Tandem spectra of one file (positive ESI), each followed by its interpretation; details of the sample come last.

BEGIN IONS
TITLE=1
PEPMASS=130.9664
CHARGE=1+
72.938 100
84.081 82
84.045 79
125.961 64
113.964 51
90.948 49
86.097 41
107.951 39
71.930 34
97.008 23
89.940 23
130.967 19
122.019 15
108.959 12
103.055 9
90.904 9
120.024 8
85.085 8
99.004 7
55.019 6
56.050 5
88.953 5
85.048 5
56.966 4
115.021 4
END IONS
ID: Reads as inorganic or metal-containing ion. (p = 0.80). RT 41 s.

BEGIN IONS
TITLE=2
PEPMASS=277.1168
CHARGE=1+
118.086 100 C5H12NO2+ (loss of C9H5NO2)
277.118 78 C14H17N2O4+ precursor
100.076 66 C5H10NO+ (loss of C9H7NO3)
84.081 50 C5H10N+ (loss of C9H7NO4)
86.097 29 C5H12N+ (loss of C9H5NO4)
232.095 23
70.066 22 C4H8N+
132.102 16
61.011 16
56.050 14 C3H6N+
72.082 11 C4H10N+
84.045 11 C4H6NO+ (loss of C10H11NO3)
120.081 10 C8H10N+ (loss of C6H7NO4)
136.076 9 C8H10NO+ (loss of C6H7NO3)
60.045 9 C2H6NO+
130.086 8 C6H12NO2+ (loss of C8H5NO2)
86.061 8 C4H8NO+ (loss of C10H9NO3)
145.061 8 C5H9N2O3+ (loss of C9H8O)
110.072 8
177.065 7 C9H9N2O2+ (loss of C5H8O2)
104.053 7
217.097 7 C12H13N2O2+ (loss of C2H4O2)
189.122 6
82.066 6 C5H8N+ (loss of C9H9NO4)
203.986 6
114.055 5 C5H8NO2+ (loss of C9H9NO2)
END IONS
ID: Best ion formula, uncertain: C14H17N2O4+. This scan alone may not settle the call. (p = 0.67). RT 42 s.

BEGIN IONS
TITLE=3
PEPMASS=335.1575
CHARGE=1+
335.160 100 C15H24N2NaO5+ precursor
84.081 89 C5H10N+
70.066 47 C4H8N+
196.108 45
116.071 30 C5H10NO2+
192.102 26 C11H14NO2+ (loss of C4H10NNaO3)
86.097 23 C5H12N+
156.059 21
110.072 20
72.082 20 C4H10N+
130.087 17 C6H12NO2+
235.108 17 C12H15N2O3+ (loss of C3H9NaO2)
55.055 13 C4H7+
162.055 11 C9H8NO2+ (loss of C6H16NNaO3)
209.128 10 C11H17N2O2+ (loss of C4H7NaO3)
101.060 9 C5H9O2+
98.060 9 C5H8NO+
82.066 9 C5H8N+
152.070 8 C8H10NO2+ (loss of C7H14NNaO3)
317.149 8
289.157 8
217.096 8 C10H14N2NaO2+ (loss of C5H10O3)
127.039 7 C6H7O3+
130.064 7 C9H8N+
95.061 7 C5H7N2+
122.072 7
128.071 6 C6H10NO2+
139.039 6 C7H7O3+ (loss of C8H17N2NaO2)
END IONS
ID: Best ion formula, uncertain: C15H24N2NaO5+. Another ion of the same compound would help confirm this. (p = 0.81). RT 37 s.

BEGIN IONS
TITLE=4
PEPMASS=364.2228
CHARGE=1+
364.223 100 C19H30N3O4+ precursor
167.106 62 C10H15O2+ (loss of C9H15N3O2)
84.081 40 C5H10N+
70.066 17 C4H8N+
318.217 16
121.101 16 C9H13+
86.097 13 C5H12N+
130.087 10 C6H12NO2+
110.072 9 C5H8N3+
93.070 8 C7H9+
74.061 8 C3H8NO+
72.081 7 C4H10N+
265.118 7 C13H17N2O4+ (loss of C6H13N)
101.061 6 C5H9O2+
116.071 6 C5H10NO2+
156.077 5 C6H10N3O2+
55.055 5 C4H7+
129.103 5 C6H13N2O+
319.128 5
216.916 5
210.111 5
END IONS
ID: Best ion formula, uncertain: C19H30N3O4+. (p = 0.82). RT 38 s.

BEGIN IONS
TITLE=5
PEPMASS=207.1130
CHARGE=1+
207.112 100 C11H15N2O2+ precursor
162.055 60 C9H8NO2+ (loss of C2H7N)
89.043 37
107.049 29 C7H7O+ (loss of C4H8N2O)
84.081 18 C5H10N+ (loss of C6H5NO2)
101.060 9 C5H9O2+ (loss of C6H6N2)
108.081 9 C7H10N+ (loss of C4H5NO2)
149.059 8 C9H9O2+ (loss of C2H6N2)
189.101 7
82.065 7 C5H8N+ (loss of C6H7NO2)
70.065 6 C4H8N+ (loss of C7H7NO2)
125.023 6
55.055 6 C4H7+ (loss of C7H8N2O2)
107.060 6 C6H7N2+ (loss of C5H8O2)
100.076 4 C5H10NO+ (loss of C6H5NO)
161.106 4
161.059 4
72.081 4 C4H10N+ (loss of C7H5NO2)
120.081 4 C8H10N+ (loss of C3H5NO2)
190.049 4
147.080 4 C10H11O+ (loss of CH4N2O)
165.054 4
108.045 4 C6H6NO+ (loss of C5H9NO)
179.118 4 C10H15N2O+ (loss of CO)
90.046 4
83.049 3 C5H7O+ (loss of C6H8N2O)
81.034 3 C5H5O+ (loss of C6H10N2O)
108.052 3
END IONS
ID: Best ion formula, uncertain: C11H15N2O2+. This scan alone may not settle the call. (p = 0.60). RT 36 s.

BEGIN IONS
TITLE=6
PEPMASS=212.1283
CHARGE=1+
212.128 100 C11H18NO3+ precursor
84.081 35 C5H10N+ (loss of C6H8O3)
148.112 16 C10H14N+ (loss of CH2O2 + H2O)
70.066 14 C4H8N+ (loss of C7H10O3)
126.055 13 C6H8NO2+ (loss of C5H10O)
86.097 11 C5H12N+ (loss of C6H6O3)
82.066 10 C5H8N+ (loss of C6H10O3)
72.081 9 C4H10N+ (loss of C7H8O3)
184.097 8 C9H14NO3+ (loss of C2H4)
166.086 7 C9H12NO2+ (loss of C2H6O)
130.086 6 C6H12NO2+ (loss of C5H6O)
69.070 6 C5H9+ (loss of C6H9NO3)
110.060 5 C6H8NO+ (loss of C5H10O2)
101.060 5 C5H9O2+ (loss of C6H9NO)
87.045 5 C4H7O2+ (loss of C7H11NO)
89.042 4
55.055 4 C4H7+ (loss of C7H11NO3)
110.072 4
166.122 4 C10H16NO+ (loss of CH2O2)
122.060 3 C7H8NO+ (loss of C4H10O2)
56.050 3 C3H6N+ (loss of C8H12O3)
194.079 3
67.055 3 C5H7+ (loss of C6H11NO3)
110.024 3 C5H4NO2+ (loss of C6H14O)
152.070 3
138.092 3 C8H12NO+ (loss of C3H6O2)
112.039 3 C5H6NO2+ (loss of C6H12O)
94.066 3 C6H8N+ (loss of C5H10O3)
END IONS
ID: Best ion formula, uncertain: C11H18NO3+. (p = 0.53). RT 38 s.

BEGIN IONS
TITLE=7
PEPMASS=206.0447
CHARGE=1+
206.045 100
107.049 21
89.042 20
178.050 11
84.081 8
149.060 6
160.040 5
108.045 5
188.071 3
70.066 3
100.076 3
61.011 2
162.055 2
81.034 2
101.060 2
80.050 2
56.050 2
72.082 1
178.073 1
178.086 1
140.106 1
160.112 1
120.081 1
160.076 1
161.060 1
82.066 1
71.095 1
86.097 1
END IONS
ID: Best ion formula, uncertain: C10H8NO4+. This scan alone may not settle the call. RT 38 s.

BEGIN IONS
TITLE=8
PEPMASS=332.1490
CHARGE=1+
332.148 100 C18H22NO5+ precursor
84.081 34 C5H10N+
86.097 27 C5H12N+
232.096 19
70.066 15 C4H8N+
101.060 12 C5H9O2+
72.081 10 C4H10N+
301.130 8
130.086 8 C6H12NO2+
116.070 7 C5H10NO2+
55.055 7 C4H7+
315.133 7
89.042 6
215.139 6
129.102 5
148.112 5 C10H14N+ (loss of C8H8O5)
84.045 4 C4H6NO+
102.055 4 C4H8NO2+
202.085 4
146.096 3 C10H12N+ (loss of C8H10O5)
90.055 3 C3H8NO2+
175.119 3
246.108 3
313.181 3
314.099 3
214.106 3
271.143 3
315.099 3
END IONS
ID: Best ion formula, uncertain: C18H22NO5+. (p = 0.59). RT 35 s.

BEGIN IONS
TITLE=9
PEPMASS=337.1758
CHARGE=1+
84.081 100 C5H10N+
337.176 79 C17H25N2O5+ precursor
156.059 30
70.066 27 C4H8N+
130.086 21 C6H12NO2+
122.072 16
116.071 15 C5H10NO2+
72.082 14 C4H10N+
86.097 14 C5H12N+
209.129 11 C11H17N2O2+ (loss of C6H8O3)
162.055 10 C9H8NO2+ (loss of C8H17NO3)
225.097 9
194.092 9
128.071 9 C6H10NO2+
136.075 8 C8H10NO+
123.080 8
110.071 8
291.134 8 C15H19N2O4+ (loss of C2H6O)
82.066 8 C5H8N+
101.060 7 C5H9O2+
293.186 7 C16H25N2O3+ (loss of CO2)
195.113 7 C10H15N2O2+ (loss of C7H10O3)
85.085 7
81.034 7 C5H5O+
120.081 7 C8H10N+
84.045 7 C4H6NO+
156.076 6
273.122 6
END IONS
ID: Best ion formula, uncertain: C17H25N2O5+. Possibly formed in the source. (p = 0.80). RT 34 s.

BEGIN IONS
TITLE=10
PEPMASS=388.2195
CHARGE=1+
84.045 100 C4H6NO+
129.066 89 C5H9N2O2+
240.098 89 C10H14N3O4+ (loss of C6H16N2O2)
370.208 75 C16H28N5O5+ (loss of H2O)
128.082 58 C5H10N3O+
86.097 51 C5H12N+
84.081 46 C5H10N+
211.119 43 C9H15N4O2+ (loss of C7H15NO4)
83.061 42 C4H7N2+
212.103 38 C9H14N3O3+ (loss of C7H16N2O3)
239.114 35 C10H15N4O3+ (loss of C6H15NO3)
132.102 33 C6H14NO2+
70.066 26 C4H8N+
243.134 25 C11H19N2O4+ (loss of C5H11N3O2)
146.093 25 C5H12N3O2+
101.071 25 C4H9N2O+
257.124 23
197.128 23 C10H17N2O2+ (loss of C6H13N3O4)
195.077 17 C9H11N2O3+ (loss of C7H19N3O3)
388.221 15 C16H30N5O6+ precursor
116.071 15 C5H10NO2+
223.072 14
242.150 14 C11H20N3O3+ (loss of C5H10N2O3)
144.102 13 C7H14NO2+
130.086 12
100.076 10 C5H10NO+
299.145 10
336.161 10
END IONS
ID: Tentatively Gln-Gln-Ile, CCC(C)C(NC(=O)C(CCC(N)=O)NC(=O)C(N)CCC(N)=O)C(=O)O or a related isomer (C16H29N5O6, [M+H]+). (p = 0.50). RT 40 s.
Candidates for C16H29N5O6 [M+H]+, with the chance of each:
  Gln-Gln-Leu, CC(C)CC(NC(=O)C(CCC(N)=O)NC(=O)C(N)CCC(N)=O)C(=O)O, p=28%
  Gln-Gln-Ile, CCC(C)C(NC(=O)C(CCC(N)=O)NC(=O)C(N)CCC(N)=O)C(=O)O, p=15%
  something else, p=57%

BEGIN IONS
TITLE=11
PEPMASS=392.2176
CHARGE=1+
392.218 100 C20H30N3O5+ precursor
265.178 44 C14H23N3O2+•
84.081 34 C5H10N+
347.197 22 C19H27N2O4+ (loss of CH3NO)
70.066 18 C4H8N+
178.146 14 C11H18N2+•
233.165 12 C14H21N2O+ (loss of C6H9NO4)
191.154 10 C12H19N2+
86.097 9 C5H12N+
266.184 9
116.071 8 C5H10NO2+
278.187 7 C15H24N3O2+ (loss of C5H6O3)
130.086 7 C6H12NO2+
220.157 6 C13H20N2O+•
355.187 6
216.122 6 C10H18NO4+ (loss of C10H12N2O)
331.139 6
149.107 5 C9H13N2+
149.023 5 C8H5O3+
118.087 4 C5H12NO2+
72.082 4 C4H10N+
129.102 4 C6H13N2O+
84.045 4 C4H6NO+
212.866 4
377.718 3
224.160 3
55.055 3 C4H7+
85.994 3
END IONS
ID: Best ion formula, uncertain: C20H30N3O5+. This spectrum alone may not be enough to confirm it. (p = 0.53). RT 35 s.

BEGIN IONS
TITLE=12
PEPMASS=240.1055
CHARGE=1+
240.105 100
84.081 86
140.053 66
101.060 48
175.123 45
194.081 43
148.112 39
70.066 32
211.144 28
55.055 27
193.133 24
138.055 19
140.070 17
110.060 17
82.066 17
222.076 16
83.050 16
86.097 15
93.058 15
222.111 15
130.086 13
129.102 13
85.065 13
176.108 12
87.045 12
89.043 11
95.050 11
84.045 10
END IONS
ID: Fragments with one fitting formula: 148.112 C10H14N+, 138.055 C7H8NO2+, 110.060 C6H8NO+, 101.060 C5H9O2+, 95.050 C6H7O+, 87.045 C4H7O2+, 86.097 C5H12N+, 85.065 C5H9O+, 84.081 C5H10N+, 83.050 C5H7O+, 82.066 C5H8N+, 70.066 C4H8N+. Formula candidates: C12H18NO2S+ (65% of fragment height). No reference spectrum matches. RT 41 s.

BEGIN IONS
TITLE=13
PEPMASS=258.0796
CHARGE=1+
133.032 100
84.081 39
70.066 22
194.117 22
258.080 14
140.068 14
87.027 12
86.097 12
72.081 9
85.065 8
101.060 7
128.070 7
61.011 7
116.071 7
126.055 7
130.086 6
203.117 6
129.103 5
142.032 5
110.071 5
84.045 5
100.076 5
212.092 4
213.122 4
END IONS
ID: Fragments with one fitting formula: 130.086 C6H12NO2+, 116.071 C5H10NO2+, 101.060 C5H9O2+, 86.097 C5H12N+, 85.065 C5H9O+, 84.081 C5H10N+, 72.081 C4H10N+, 70.066 C4H8N+. Formula candidates: C11H16NO4S+ (85% of fragment height). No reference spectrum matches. RT 39 s.

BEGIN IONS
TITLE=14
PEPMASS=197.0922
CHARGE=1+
197.092 100 C9H13N2O3+ precursor
179.082 51 C9H11N2O2+ (loss of H2O)
167.081 28 C8H11N2O2+ (loss of CH2O)
89.042 27
84.081 24 C5H10N+ (loss of C4H3NO3)
95.061 17 C5H7N2+ (loss of C4H6O3)
149.071 16 C8H9N2O+ (loss of CH4O2)
97.076 14 C5H9N2+ (loss of C4H4O3)
161.070 14 C9H9N2O+ (loss of 2 H2O)
134.097 12
168.101 12
96.045 11 C5H6NO+ (loss of C4H7NO2)
112.087 11
70.066 10 C4H8N+ (loss of C5H5NO3)
151.075 9
151.087 8 C8H11N2O+ (loss of CH2O2)
150.091 7
152.070 7 C8H10NO2+ (loss of CH3NO)
121.076 7 C7H9N2+ (loss of C2H4O3)
138.091 6 C8H12NO+ (loss of CHNO2)
101.060 6 C5H9O2+ (loss of C4H4N2O)
55.055 5 C4H7+ (loss of C5H6N2O3)
84.045 5 C4H6NO+ (loss of C5H7NO2)
56.050 5 C3H6N+ (loss of C6H7NO3)
127.039 4 C6H7O3+ (loss of C3H6N2)
130.086 4 C6H12NO2+ (loss of C3HNO)
61.012 4
133.076 4 C8H9N2+ (loss of CH2O2 + H2O)
END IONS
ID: Best ion formula, uncertain: C9H13N2O3+. (p = 0.80). RT 43 s.

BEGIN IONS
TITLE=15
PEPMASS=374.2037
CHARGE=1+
132.077 100 C4H10N3O2+
87.056 69 C3H7N2O+
84.081 63 C5H10N+
243.110 54 C9H15N4O4+ (loss of C6H13NO2)
226.082 47 C9H12N3O4+ (loss of C6H16N2O2)
86.097 45 C5H12N+
209.055 37
70.066 30 C4H8N+
115.050 29 C4H7N2O2+
84.045 27 C4H6NO+
277.118 23 C14H17N2O4+ (loss of CH11N3O2)
339.167 23 C15H23N4O5+ (loss of H2O + NH3)
130.086 19 C6H12NO2+
70.029 19 C3H4NO+
281.113 18 C13H17N2O5+ (loss of C2H11N3O)
242.149 17 C11H20N3O3+ (loss of C4H8N2O3)
294.145 17 C14H20N3O4+ (loss of CH8N2O2)
116.071 16 C5H10NO2+
181.060 15 C8H9N2O3+ (loss of C7H19N3O3)
340.151 15
298.139 15 C13H20N3O5+ (loss of C2H8N2O)
129.102 14 C6H13N2O+
132.102 13 C6H14NO2+
322.140 12
357.176 12 C15H25N4O6+ (loss of NH3)
72.081 12 C4H10N+
184.072 12 C7H10N3O3+ (loss of C8H18N2O3)
243.133 11 C11H19N2O4+ (loss of C4H9N3O2)
END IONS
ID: Tentatively Asn-Gln-Ile, CCC(C)C(NC(=O)C(CCC(N)=O)NC(=O)C(N)CC(N)=O)C(=O)O or a related isomer (C15H27N5O6, [M+H]+). Class: Polypeptides. (p = 0.51). RT 36 s.
Candidates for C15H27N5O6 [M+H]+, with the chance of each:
  Asn-Gln-Ile, CCC(C)C(NC(=O)C(CCC(N)=O)NC(=O)C(N)CC(N)=O)C(=O)O, p=20%
  Asn-Gln-Leu, CC(C)CC(NC(=O)C(CCC(N)=O)NC(=O)C(N)CC(N)=O)C(=O)O, p=11%
  something else, p=69%

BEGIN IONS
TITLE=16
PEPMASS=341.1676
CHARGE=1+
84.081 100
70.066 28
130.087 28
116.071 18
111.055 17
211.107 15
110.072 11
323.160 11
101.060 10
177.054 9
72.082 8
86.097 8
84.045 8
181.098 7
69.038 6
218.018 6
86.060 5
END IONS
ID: Fragments with one fitting formula: 130.087 C6H12NO2+, 116.071 C5H10NO2+, 111.055 C5H7N2O+, 110.072 C5H8N3+, 101.060 C5H9O2+, 86.097 C5H12N+, 84.081 C5H10N+, 84.045 C4H6NO+, 70.066 C4H8N+. Formula candidates: C14H26N2NaO6+ (78% of fragment height). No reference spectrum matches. RT 39 s.

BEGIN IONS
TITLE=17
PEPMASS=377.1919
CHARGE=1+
311.160 100 C15H23N2O5+ (loss of CH6O3)
84.081 84 C5H10N+
86.097 37 C5H12N+
70.066 31 C4H8N+
130.086 22 C6H12NO2+
116.071 19 C5H10NO2+
132.102 17 C6H14NO2+
341.170 15 C16H25N2O6+ (loss of 2 H2O)
136.039 15 C7H6NO2+
215.139 15 C10H19N2O3+ (loss of C6H10O5)
58.066 13 C3H8N+
84.045 13 C4H6NO+
110.060 12 C6H8NO+
140.070 12 C7H10NO2+
72.081 11 C4H10N+
128.071 11 C6H10NO2+
120.081 10 C8H10N+
74.061 10 C3H8NO+
152.071 10 C8H10NO2+
81.034 10 C5H5O+
180.102 10 C10H14NO2+ (loss of C6H15NO6)
265.154 9
124.076 9 C7H10NO+
70.029 9 C3H4NO+
110.072 9
98.060 8 C5H8NO+
97.029 8 C5H5O2+
293.149 7
END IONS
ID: Best ion formula, uncertain: C16H29N2O8+. This spectrum alone may not be enough to confirm it. (p = 0.61). RT 35 s.

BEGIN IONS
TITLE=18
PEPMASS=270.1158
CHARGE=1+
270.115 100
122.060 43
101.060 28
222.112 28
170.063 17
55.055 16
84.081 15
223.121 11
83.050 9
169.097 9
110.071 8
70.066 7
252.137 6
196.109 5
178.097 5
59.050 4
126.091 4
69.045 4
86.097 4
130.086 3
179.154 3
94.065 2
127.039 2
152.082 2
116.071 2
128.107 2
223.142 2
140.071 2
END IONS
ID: Neutral losses: CH4S to 222.112. Formula candidates: C13H20NO3S+ (67% of fragment height). Top candidate: [M+H]+ of C13H19NO3S. Under C13H20NO3S+: assigned ions: 222.112 C12H16NO3+, 170.063 C8H12NOS+, 140.071 C7H10NO2+, 130.086 C6H12NO2+, 128.107 C7H14NO+, 127.039 C6H7O3+, 126.091 C7H12NO+, 122.060 C7H8NO+, 116.071 C5H10NO2+, 101.060 C5H9O2+, 94.065 C6H8N+, 86.097 C5H12N+, 84.081 C5H10N+, 83.050 C5H7O+, 70.066 C4H8N+, 59.050 C3H7O+, 55.055 C4H7+. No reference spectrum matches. RT 35 s.

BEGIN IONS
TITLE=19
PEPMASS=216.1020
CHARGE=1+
121.065 100 C8H9O+ (loss of C5H5NO)
96.045 27 C5H6NO+ (loss of C8H8O)
216.102 18 C13H14NO2+ precursor
70.066 14 C4H8N+ (loss of C9H6O2)
198.112 7
84.081 4 C5H10N+ (loss of C8H4O2)
93.070 4 C7H9+ (loss of C6H5NO2)
198.077 4
END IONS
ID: Best ion formula, uncertain: C13H14NO2+. (p = 0.88). RT 43 s.

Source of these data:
Organism: Rattus norvegicus
Mass spectrometer: Q Exactive
Preparation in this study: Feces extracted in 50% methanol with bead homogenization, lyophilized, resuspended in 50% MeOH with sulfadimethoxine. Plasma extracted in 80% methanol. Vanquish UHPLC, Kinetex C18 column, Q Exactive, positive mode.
This injection: method: C18 reverse phase, positive mode, Q Exactive; extract: methanol-water methanol-water (1:1); latitude and longitude as deposited: 42.06 N, 87.67 W; treatment: prebiotic diet (GOS and polydextrose); material: feces; strain: Sprague Dawley; time: time point 1
Dataset: ONR Primary - Stool and Plasma
MassIVE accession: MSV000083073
